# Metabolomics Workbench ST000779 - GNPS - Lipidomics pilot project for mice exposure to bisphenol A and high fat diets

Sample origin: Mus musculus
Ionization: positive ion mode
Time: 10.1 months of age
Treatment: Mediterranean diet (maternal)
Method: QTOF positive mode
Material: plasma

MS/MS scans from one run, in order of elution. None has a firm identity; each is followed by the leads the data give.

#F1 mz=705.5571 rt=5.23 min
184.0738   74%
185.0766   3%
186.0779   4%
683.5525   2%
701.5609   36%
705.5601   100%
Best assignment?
Likely formula C38H77N2O7P ([M+H]+, ion C38H78N2O7P+). (p = 0.80).
Fragment ions: 184.0738 C5H15NO4P+; 705.5601 C38H78N2O7P+ (precursor)

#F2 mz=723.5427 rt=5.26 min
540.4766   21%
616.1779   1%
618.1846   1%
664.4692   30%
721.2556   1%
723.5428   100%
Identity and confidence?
Tentatively the lipid SM 34:2;O2 (C39H77N2O6P, [M+Na]+). (p = 0.55).
Fragment ions: 664.4692 C36H68NNaO6P+ (C3H9N lost); 723.5428 C39H77N2NaO6P+ (precursor)

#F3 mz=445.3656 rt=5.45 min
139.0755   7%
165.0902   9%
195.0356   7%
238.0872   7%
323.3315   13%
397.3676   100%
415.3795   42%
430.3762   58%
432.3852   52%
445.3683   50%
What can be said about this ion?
Tentative composition C29H49O3+. A better scan would help confirm this.

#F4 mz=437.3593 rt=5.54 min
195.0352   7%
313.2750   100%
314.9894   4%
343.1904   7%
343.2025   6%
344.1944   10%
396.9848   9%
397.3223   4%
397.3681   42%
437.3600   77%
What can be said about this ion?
Tentatively the lipid MG 22:0 (C25H50O4, [M+Na]+). Another ion of the same compound would help confirm this. (p = 0.55).
Fragment ions: 313.2750 C19H37O3+ (C6H13NaO lost); 397.3681 C25H49O3+ (HNaO lost); 437.3600 C25H50NaO4+ (precursor)

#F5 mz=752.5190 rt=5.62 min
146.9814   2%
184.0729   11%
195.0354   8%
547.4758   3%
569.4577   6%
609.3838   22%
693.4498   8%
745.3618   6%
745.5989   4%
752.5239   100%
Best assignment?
Tentative composition C40H76NNaO8P+. (p = 0.74).
Fragment ions: 146.9814 C2H5NaO4P+; 693.4498 C37H67NaO8P+ (C3H9N lost); 752.5239 C40H76NNaO8P+ (precursor)

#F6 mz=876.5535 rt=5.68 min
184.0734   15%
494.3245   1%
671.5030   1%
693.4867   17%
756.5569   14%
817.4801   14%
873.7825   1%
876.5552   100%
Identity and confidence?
Tentatively the lipid PC 42:10 (C50H80NO8P, [M+Na]+). Another ion of the same compound would help confirm this. (p = 0.65).
Fragment ions: 817.4801 C47H71NaO8P+ (C3H9N lost); 876.5552 C50H80NNaO8P+ (precursor)

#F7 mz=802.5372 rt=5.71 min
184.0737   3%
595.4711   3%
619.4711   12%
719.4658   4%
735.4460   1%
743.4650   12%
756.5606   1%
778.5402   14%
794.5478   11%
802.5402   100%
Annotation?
Likely formula C44H78NO8P ([M+Na]+, ion C44H78NNaO8P+). Class: Glycerophospholipids. (p = 0.71).
Fragment ions: 743.4650 C41H69NaO8P+ (C3H9N lost); 802.5402 C44H78NNaO8P+ (precursor)

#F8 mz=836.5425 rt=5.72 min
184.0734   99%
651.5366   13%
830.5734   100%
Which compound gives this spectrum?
Tentative composition C46H79NO10P+. (p = 0.80).
Fragment ions: 184.0734 C5H15NO4P+

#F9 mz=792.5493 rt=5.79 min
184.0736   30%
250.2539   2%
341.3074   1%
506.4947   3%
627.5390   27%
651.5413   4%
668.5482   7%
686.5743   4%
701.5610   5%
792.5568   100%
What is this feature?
Tentative composition C45H79NO8P+. Class: Glycerophospholipids. (p = 0.86).
Fragment ions: 184.0736 C5H15NO4P+; 250.2539 C17H32N+; 341.3074 C21H41O3+; 506.4947 C33H64NO2+; 686.5743 C43H76NO5+ (C2H3O3P lost); 792.5568 C45H79NO8P+ (precursor)

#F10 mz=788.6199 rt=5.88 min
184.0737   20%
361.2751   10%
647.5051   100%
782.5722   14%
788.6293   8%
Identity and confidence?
Likely formula C44H86NO8P ([M+H]+, ion C44H87NO8P+). A better scan would help confirm this. (p = 0.73).
Fragment ions: 184.0737 C5H15NO4P+; 361.2751 C23H37O3+; 647.5051 C36H72O7P+ (C8H15NO lost)

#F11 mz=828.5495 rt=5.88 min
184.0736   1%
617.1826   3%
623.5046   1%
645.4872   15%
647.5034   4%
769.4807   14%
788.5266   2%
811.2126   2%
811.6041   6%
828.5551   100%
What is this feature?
Likely formula C46H80NO8P ([M+Na]+, ion C46H80NNaO8P+). (p = 0.88).
Fragment ions: 769.4807 C43H71NaO8P+ (C3H9N lost); 828.5551 C46H80NNaO8P+ (precursor)

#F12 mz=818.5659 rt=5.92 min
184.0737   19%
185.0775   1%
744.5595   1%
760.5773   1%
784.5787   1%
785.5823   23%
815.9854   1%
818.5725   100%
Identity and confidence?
Tentative composition C47H81NO8P+.

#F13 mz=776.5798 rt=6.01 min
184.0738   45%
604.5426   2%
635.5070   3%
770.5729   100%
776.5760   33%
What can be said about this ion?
Tentative composition C42H83NO9P+. Some main peaks are unassigned, so the spectrum may be mixed.

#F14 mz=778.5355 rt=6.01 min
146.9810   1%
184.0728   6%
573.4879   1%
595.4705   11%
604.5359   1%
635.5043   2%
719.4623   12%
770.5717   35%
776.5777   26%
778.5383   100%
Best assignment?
Tentative composition C42H78NNaO8P+.

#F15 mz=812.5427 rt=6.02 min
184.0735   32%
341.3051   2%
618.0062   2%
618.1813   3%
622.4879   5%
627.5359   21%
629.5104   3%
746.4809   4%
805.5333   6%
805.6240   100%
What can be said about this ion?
The ion is C44H79NO10P+.

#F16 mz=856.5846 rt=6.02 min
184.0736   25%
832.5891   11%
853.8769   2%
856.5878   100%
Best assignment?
Likely formula C50H82NO8P ([M+H]+, ion C50H83NO8P+). Class: Glycerophospholipids. (p = 0.81).
Fragment ions: 184.0736 C5H15NO4P+; 856.5878 C50H83NO8P+ (precursor)

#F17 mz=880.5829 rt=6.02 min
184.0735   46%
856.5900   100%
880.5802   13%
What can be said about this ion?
Tentative composition C52H83NO8P+.

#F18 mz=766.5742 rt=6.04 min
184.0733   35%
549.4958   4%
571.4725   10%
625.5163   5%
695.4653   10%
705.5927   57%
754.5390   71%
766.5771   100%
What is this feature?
Tentative composition C44H81NO7P+.

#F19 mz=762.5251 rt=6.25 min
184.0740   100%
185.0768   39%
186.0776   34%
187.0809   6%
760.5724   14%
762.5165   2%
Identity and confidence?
Likely formula C40H76NO10P ([M+H]+, ion C40H77NO10P+). Class: Glycerophospholipids. (p = 0.97).
Fragment ions: 184.0740 C5H15NO4P+; 186.0776 C8H12NO4+

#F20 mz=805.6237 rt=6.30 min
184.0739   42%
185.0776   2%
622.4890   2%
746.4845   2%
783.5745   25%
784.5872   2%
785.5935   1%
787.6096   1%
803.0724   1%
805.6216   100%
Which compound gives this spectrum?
Likely formula C47H85N2O6P ([M+H]+, ion C47H86N2O6P+). Class: Sphingolipids. (p = 0.88).
Fragment ions: 184.0739 C5H15NO4P+; 805.6216 C47H86N2O6P+ (precursor)

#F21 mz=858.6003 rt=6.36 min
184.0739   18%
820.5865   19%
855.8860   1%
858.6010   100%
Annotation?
Tentative composition C50H85NO8P+. Class: Glycerophospholipids. (p = 0.68).
Fragment ions: 184.0739 C5H15NO4P+; 820.5865 C47H83NO8P+ (C3H2 lost); 858.6010 C50H85NO8P+ (precursor)

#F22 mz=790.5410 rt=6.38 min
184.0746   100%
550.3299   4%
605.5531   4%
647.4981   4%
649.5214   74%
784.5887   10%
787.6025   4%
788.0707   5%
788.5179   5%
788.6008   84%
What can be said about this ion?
Tentative composition C45H77NO8P+. Class: Glycerophospholipids. (p = 0.83).
Fragment ions: 184.0746 C5H15NO4P+; 550.3299 C30H49NO6P+; 605.5531 C39H73O4+ (C6H4NO4P lost); 649.5214 C43H69O4+ (C2H8NO4P lost)

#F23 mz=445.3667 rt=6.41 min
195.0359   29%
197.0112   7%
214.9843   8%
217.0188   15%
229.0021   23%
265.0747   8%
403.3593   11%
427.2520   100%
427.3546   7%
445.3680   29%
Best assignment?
Tentative composition C29H49O3+. This spectrum alone may not be enough to confirm it. Some main peaks are unassigned, so the spectrum may be mixed.

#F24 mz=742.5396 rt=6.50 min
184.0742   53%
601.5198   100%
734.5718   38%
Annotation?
Tentative composition C41H77NO8P+. Class: Glycerophospholipids. (p = 0.81).
Fragment ions: 184.0742 C5H15NO4P+; 601.5198 C39H69O4+ (C2H8NO4P lost)

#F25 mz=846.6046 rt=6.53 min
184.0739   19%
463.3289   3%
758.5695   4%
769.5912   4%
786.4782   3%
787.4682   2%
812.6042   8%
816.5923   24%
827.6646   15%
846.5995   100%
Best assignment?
Tentative composition C49H85NO8P+. (p = 0.85).
Fragment ions: 184.0739 C5H15NO4P+; 769.5912 C48H82O5P+ (CH3NO3 lost); 816.5923 C48H83NO7P+ (CH2O lost); 846.5995 C49H85NO8P+ (precursor)

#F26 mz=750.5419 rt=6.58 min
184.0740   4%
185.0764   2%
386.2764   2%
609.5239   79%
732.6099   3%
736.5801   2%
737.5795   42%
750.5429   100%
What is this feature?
Tentative composition C43H77NO7P+.

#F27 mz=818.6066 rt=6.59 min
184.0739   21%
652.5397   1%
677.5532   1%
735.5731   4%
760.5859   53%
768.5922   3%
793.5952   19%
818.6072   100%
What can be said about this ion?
Tentative composition C48H85NO7P+.

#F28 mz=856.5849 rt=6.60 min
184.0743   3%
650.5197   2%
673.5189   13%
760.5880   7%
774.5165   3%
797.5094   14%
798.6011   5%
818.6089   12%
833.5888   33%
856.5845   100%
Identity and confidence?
Tentative composition C48H84NNaO8P+.

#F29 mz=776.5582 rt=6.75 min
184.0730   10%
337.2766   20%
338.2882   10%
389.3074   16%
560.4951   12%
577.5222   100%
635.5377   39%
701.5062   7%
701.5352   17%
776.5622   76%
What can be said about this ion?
Tentative composition C45H79NO7P+. (p = 0.72).
Fragment ions: 184.0730 C5H15NO4P+; 389.3074 C25H41O3+; 577.5222 C37H69O4+ (C8H10NO3P lost); 776.5622 C45H79NO7P+ (precursor)

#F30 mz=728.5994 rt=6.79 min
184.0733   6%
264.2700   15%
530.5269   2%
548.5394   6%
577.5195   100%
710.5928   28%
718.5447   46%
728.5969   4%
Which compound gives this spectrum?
Tentative composition C42H82NO8+. (p = 0.55).
Fragment ions: 264.2700 C18H34N+; 548.5394 C36H70NO2+ (C6H12O6 lost); 577.5195 C37H69O4+ (C5H13NO4 lost); 710.5928 C42H80NO7+ (H2O lost); 728.5969 C42H82NO8+ (precursor)

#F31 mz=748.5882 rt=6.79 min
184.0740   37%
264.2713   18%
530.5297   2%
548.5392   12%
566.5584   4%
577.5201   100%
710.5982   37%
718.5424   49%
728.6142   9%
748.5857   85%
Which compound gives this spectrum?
Tentatively the lipid PC 33:0 (C41H83NO8P, [M]+). (p = 0.57).
Fragment ions: 184.0740 C5H15NO4P+; 548.5392 C36H70NO2+; 577.5201 C37H69O4+ (C4H14NO4P lost); 718.5424 C39H77NO8P+ (C2H6 lost); 748.5857 C41H83NO8P+ (precursor)

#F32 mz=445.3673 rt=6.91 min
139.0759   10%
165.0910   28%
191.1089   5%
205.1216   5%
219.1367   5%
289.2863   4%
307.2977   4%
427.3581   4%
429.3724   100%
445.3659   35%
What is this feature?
The ion is C29H49O3+. A better scan would help confirm this.

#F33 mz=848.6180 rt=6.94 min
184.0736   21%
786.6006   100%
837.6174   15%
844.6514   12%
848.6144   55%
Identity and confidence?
Tentative composition C49H87NO8P+.

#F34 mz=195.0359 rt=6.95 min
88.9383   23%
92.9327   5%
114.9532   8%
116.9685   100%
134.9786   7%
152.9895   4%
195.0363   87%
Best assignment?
Reads as inorganic or metal-containing ion. (p = 0.80)
